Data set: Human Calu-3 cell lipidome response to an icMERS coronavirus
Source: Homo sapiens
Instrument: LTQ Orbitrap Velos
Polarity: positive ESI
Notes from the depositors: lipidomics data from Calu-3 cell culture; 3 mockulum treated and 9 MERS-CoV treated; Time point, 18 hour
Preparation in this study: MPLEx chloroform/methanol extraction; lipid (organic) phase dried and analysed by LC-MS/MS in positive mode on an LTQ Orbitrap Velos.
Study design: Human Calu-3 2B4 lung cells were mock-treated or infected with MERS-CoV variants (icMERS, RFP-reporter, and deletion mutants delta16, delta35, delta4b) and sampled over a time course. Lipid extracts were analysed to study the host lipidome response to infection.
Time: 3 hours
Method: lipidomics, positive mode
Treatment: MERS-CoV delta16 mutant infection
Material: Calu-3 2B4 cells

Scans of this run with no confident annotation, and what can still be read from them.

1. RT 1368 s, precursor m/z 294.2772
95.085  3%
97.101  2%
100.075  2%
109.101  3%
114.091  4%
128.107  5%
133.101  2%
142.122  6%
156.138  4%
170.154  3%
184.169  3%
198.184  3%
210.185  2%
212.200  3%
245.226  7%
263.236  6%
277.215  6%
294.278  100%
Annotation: Tentatively the lipid FA 18:2 amide of methylamine (C19H35NO, [M+H]+).
Annotated peaks: m/z 95.085 C7H11+ (C12H25NO lost); m/z 97.101 C7H13+ (C12H23NO lost); m/z 100.075 C5H10NO+ (C14H26 lost); m/z 109.101 C8H13+ (C11H23NO lost); m/z 114.091 C6H12NO+ (C13H24 lost); m/z 128.107 C7H14NO+ (C12H22 lost); m/z 133.101 C10H13+ (C9H23NO lost); m/z 142.122 C8H16NO+ (C11H20 lost); m/z 156.138 C9H18NO+ (C10H18 lost); m/z 170.154 C10H20NO+ (C9H16 lost); m/z 184.169 C11H22NO+ (C8H14 lost); m/z 198.184 C12H24NO+ (C7H12 lost); m/z 210.185 C13H24NO+ (C6H12 lost); m/z 212.200 C13H26NO+ (C6H10 lost); m/z 245.226 C18H29+ (CH7NO lost); m/z 263.236 C18H31O+ (CH5N lost); m/z 294.278 precursor

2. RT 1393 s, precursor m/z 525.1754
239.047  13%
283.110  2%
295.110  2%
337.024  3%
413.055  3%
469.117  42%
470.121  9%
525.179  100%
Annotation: Tentatively Imlunestrant, Oc1ccc2c3c(cnc2c1)-c1ccc(C(F)(F)F)cc1OC3c1ccc(OCCN2CC(CF)C2)cc1 (C29H24F4N2O3, [M+H]+). A better scan would help confirm this.
Annotated peaks: m/z 295.110 C17H15F4+; m/z 413.055 C21H9F4N2O3+ (C8H16 lost); m/z 469.117 C25H17F4N2O3+ (C4H8 lost); m/z 525.179 precursor
Ranked candidates for C29H24F4N2O3 [M+H]+: Imlunestrant, Oc1ccc2c3c(cnc2c1)-c1ccc(C(F)(F)F)cc1OC3c1ccc(OCCN2CC(CF)C2)cc1: 54%; something else: 46%

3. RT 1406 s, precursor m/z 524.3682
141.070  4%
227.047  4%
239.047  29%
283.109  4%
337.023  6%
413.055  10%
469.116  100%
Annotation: The ion is C26H55NO7P+. Much of the strong signal is not assigned to this ion.

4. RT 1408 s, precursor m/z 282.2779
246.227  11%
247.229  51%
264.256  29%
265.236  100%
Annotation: The ion is C18H36NO+. A better scan would help confirm this. Much of the strong signal is not assigned to this ion.

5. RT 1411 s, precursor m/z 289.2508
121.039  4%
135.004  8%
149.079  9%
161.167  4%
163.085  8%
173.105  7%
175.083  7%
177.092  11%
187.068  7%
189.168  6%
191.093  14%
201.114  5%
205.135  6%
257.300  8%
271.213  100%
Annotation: Ion formula probably C20H33O+. Much of the strong signal is not assigned to this ion.

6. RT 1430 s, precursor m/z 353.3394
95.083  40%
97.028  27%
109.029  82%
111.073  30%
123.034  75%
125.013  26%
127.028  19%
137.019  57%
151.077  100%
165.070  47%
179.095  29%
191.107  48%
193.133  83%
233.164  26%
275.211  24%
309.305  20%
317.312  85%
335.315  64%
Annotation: The ion is C23H45O2+. A better scan would help confirm this. Much of the strong signal is not assigned to this ion.

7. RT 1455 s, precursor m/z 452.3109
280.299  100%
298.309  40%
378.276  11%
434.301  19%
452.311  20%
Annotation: Tentatively the lipid LPE O-17:1 (C22H46NO6P, [M+H]+).
Annotated peaks: m/z 280.299 C19H38N+ (C3H9O6P lost); m/z 298.309 C19H40NO+ (C3H7O5P lost); m/z 378.276 C19H41NO4P+ (C3H6O2 lost); m/z 434.301 C22H45NO5P+ (H2O lost); m/z 452.311 precursor

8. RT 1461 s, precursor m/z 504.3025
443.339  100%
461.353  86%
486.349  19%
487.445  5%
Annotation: The ion is C23H48NNaO7P+. A better scan would help confirm this. Much of the strong signal is not assigned to this ion.

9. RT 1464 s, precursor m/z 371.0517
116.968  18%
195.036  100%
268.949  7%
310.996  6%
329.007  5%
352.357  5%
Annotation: Reads as metal adduct ion.

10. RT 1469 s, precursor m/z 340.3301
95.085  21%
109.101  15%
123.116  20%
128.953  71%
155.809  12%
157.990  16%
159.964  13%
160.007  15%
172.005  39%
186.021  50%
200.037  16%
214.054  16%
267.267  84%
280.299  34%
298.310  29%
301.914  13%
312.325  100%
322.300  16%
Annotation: Low-mass fragments fit 123.116 C9H15+, 109.101 C8H13+, 95.085 C7H11+. No formula scored well. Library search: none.

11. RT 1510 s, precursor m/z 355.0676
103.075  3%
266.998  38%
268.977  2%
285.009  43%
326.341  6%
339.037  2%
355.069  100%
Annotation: Reads as siloxane background ion.

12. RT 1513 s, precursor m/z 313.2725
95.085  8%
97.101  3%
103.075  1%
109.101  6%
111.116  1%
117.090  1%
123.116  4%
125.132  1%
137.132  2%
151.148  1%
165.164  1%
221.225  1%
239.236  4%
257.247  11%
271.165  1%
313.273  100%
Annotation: Probably MG 16:0, C19H38O4, as [M+H-H2O]+.
Annotated peaks: m/z 95.085 C7H11+; m/z 97.101 C7H13+; m/z 103.075 C5H11O2+; m/z 109.101 C8H13+; m/z 111.116 C8H15+; m/z 117.090 C6H13O2+ (C13H24O lost); m/z 123.116 C9H15+ (C10H22O3 lost); m/z 125.132 C9H17+ (C10H20O3 lost); m/z 137.132 C10H17+ (C9H20O3 lost); m/z 151.148 C11H19+ (C8H18O3 lost); m/z 165.164 C12H21+ (C7H16O3 lost); m/z 221.225 C16H29+ (C3H8O3 lost); m/z 239.236 C16H31O+ (C3H6O2 lost); m/z 257.247 C16H33O2+ (C3H4O lost); m/z 313.273 precursor

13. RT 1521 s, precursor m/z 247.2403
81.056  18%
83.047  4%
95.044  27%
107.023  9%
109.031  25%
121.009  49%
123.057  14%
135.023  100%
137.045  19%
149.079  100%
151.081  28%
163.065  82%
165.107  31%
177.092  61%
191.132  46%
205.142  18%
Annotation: The ion is C18H31+. A better scan would help confirm this. Much of the strong signal is not assigned to this ion.

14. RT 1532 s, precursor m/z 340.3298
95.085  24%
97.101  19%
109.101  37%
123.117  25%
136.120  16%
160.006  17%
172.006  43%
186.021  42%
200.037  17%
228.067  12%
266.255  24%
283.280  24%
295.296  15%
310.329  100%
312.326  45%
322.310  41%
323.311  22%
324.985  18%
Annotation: Low-mass fragments fit 123.117 C9H15+, 109.101 C8H13+, 97.101 C7H13+, 95.085 C7H11+. No formula scored well. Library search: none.

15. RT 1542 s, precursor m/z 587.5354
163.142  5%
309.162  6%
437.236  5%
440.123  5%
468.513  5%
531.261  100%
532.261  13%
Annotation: Ion formula probably C39H71O3+. This ion alone may not settle the call.

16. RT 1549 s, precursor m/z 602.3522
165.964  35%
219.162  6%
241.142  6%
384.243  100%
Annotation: Likely Cn1c(=O)n(Cc2cc(C(C)(C)C)c(O)c(C(C)(C)C)c2)c(=O)n(Cc2cc(C(C)(C)C)c(O)c(C(C)(C)C)c2)c1=O (C34H49N3O5, [M+Na]+). Likely class: Benzene and substituted derivatives. A better scan would help confirm this.
Annotated peaks: m/z 384.243 C26H30N3+
Ranked candidates for C34H49N3O5 [M+Na]+: Cn1c(=O)n(Cc2cc(C(C)(C)C)c(O)c(C(C)(C)C)c2)c(=O)n(Cc2cc(C(C)(C)C)c(O)c(C(C)(C)C)c2)c1=O: 73%; something else: 27%

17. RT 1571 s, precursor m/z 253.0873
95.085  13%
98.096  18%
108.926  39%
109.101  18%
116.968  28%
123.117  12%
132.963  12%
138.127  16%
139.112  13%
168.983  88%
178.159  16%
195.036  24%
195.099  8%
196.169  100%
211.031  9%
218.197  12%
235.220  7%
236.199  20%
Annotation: Low-mass fragments fit 123.117 C9H15+, 109.101 C8H13+, 95.085 C7H11+. No formula scored well. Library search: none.

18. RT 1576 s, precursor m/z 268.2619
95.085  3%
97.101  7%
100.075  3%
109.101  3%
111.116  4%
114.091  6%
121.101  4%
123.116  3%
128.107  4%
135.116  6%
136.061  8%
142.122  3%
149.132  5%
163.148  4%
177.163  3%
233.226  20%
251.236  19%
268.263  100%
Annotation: Probably FA 17:1 amide, C17H33NO, as [M+H]+.
Annotated peaks: m/z 95.085 C7H11+ (C10H23NO lost); m/z 97.101 C7H13+ (C10H21NO lost); m/z 100.075 C5H10NO+ (C12H24 lost); m/z 109.101 C8H13+ (C9H21NO lost); m/z 111.116 C8H15+ (C9H19NO lost); m/z 114.091 C6H12NO+ (C11H22 lost); m/z 121.101 C9H13+ (C8H21NO lost); m/z 123.116 C9H15+ (C8H19NO lost); m/z 128.107 C7H14NO+ (C10H20 lost); m/z 135.116 C10H15+ (C7H19NO lost); m/z 142.122 C8H16NO+ (C9H18 lost); m/z 233.226 C17H29+ (H2O + NH3 lost); m/z 251.236 C17H31O+ (NH3 lost); m/z 268.263 precursor

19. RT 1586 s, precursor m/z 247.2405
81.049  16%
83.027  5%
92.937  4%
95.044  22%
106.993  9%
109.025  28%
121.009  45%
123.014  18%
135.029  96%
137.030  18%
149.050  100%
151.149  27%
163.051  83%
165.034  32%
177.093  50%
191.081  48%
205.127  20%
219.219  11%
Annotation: The ion is C18H31+. A better scan would help confirm this. Much of the strong signal is not assigned to this ion.

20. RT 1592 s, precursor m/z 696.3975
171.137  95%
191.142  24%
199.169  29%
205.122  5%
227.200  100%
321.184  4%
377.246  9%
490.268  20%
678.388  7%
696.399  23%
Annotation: Candidate ion formulas, none certain: C40H59NO7P+ 0.51. The first would be C40H58NO7P as [M+H]+. Under C40H59NO7P+: fragments: 678.388 C40H57NO6P+, 490.268 C27H41NO5P+, 377.246 C26H33O2+, 321.184 C22H25O2+, 227.200 C14H27O2+, 205.122 C13H17O2+, 199.169 C12H23O2+, 191.142 C13H19O+, 171.137 C10H19O2+. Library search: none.

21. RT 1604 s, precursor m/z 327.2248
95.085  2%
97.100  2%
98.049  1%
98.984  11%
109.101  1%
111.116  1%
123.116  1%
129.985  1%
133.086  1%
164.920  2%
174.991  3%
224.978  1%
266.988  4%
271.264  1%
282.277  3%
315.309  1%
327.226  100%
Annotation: Low-mass fragments fit 133.086 C6H13O3+, 123.116 C9H15+, 111.116 C8H15+, 109.101 C8H13+, 97.100 C7H13+, 95.085 C7H11+. No formula scored well. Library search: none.

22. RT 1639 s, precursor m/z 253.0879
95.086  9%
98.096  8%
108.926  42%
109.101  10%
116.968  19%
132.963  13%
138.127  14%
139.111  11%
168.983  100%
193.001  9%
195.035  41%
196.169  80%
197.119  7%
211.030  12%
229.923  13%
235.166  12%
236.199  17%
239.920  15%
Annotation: Low-mass fragments fit 139.111 C9H15O+, 109.101 C8H13+, 95.086 C7H11+. No formula scored well. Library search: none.

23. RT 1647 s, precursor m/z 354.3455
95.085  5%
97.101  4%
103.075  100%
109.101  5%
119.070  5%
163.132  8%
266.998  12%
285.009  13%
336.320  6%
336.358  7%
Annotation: Low-mass fragments fit 95.085 C7H11+. No formula scored well. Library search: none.

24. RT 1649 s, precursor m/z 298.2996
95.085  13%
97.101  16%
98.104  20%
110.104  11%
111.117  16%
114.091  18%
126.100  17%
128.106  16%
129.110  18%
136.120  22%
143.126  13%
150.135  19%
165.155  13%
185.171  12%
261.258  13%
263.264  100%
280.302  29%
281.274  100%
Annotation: Precursor loses NH3 to 281.274, H2O + NH3 to 263.264. Low-mass fragments fit 97.101 C7H13+, 95.085 C7H11+. No formula scored well. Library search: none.

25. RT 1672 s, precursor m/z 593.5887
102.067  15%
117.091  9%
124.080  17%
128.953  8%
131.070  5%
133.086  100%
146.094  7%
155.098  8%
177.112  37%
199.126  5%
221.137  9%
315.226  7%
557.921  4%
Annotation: Low-mass fragments fit 133.086 C6H13O3+, 117.091 C6H13O2+. Possible markers: 133.086 (polyethylene glycol unit). No formula scored well. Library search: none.
